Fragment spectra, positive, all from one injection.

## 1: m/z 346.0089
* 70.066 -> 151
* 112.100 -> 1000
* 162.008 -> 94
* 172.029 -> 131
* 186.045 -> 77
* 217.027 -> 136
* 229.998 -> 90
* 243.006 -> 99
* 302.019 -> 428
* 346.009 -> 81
Mass differences fit CO2 to 302.019. Formula: undetermined. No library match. Eluted at 6.8 min.

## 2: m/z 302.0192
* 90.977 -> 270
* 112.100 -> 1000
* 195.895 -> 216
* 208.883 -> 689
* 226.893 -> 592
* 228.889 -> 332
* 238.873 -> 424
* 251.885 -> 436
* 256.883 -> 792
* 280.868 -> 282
Reads as inorganic or metal-containing ion. Eluted at 6.8 min.

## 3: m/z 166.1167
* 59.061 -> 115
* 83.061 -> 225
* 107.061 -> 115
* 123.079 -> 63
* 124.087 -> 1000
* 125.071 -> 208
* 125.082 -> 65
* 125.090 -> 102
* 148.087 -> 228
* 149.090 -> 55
Ion formula C8H13N4+; adduct and structure open. What was isolated is the M+1 isotope of that ion. Eluted at 8.2 min.

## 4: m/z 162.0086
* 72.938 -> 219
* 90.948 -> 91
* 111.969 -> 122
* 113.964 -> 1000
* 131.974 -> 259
Reads as inorganic or metal-containing ion. Eluted at 8.3 min.

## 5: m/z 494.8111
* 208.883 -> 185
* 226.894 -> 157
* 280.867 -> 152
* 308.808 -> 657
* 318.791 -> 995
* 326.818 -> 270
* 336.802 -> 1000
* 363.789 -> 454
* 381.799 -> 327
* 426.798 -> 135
Reads as inorganic or metal-containing ion. Eluted at 8.3 min.

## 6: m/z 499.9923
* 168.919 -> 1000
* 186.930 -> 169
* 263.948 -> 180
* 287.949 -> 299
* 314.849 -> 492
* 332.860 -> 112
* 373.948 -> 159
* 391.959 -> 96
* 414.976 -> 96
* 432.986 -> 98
Reads as inorganic or metal-containing ion. Eluted at 8.4 min.

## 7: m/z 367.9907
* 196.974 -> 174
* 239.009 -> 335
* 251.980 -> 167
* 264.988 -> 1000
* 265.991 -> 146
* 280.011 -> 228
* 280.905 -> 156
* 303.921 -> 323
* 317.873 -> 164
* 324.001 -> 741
Reads as inorganic or metal-containing ion. Eluted at 8.4 min.

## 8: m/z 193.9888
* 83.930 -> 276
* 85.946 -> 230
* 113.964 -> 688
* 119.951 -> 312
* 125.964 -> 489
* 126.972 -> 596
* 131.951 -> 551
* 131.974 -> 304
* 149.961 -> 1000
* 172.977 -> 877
Reads as inorganic or metal-containing ion. Eluted at 8.5 min.

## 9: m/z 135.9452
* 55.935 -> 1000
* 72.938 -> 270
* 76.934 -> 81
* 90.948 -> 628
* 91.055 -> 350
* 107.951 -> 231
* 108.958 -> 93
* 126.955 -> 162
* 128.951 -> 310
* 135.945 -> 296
Reads as inorganic or metal-containing ion. Eluted at 9.3 min.

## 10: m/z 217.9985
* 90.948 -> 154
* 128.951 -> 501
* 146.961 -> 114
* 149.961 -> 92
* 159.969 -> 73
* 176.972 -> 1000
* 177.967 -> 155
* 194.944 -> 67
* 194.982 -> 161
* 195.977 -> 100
Reads as inorganic or metal-containing ion. Eluted at 9.5 min.

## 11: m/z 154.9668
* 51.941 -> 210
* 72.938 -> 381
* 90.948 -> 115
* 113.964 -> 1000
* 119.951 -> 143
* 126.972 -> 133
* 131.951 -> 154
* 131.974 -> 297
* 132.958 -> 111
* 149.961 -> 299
Reads as inorganic or metal-containing ion. Eluted at 9.9 min.

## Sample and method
Organism: Homo sapiens
MS platform: Q Exactive
Material: blood plasma
Project: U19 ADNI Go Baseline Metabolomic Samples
Tags: plasma
Repository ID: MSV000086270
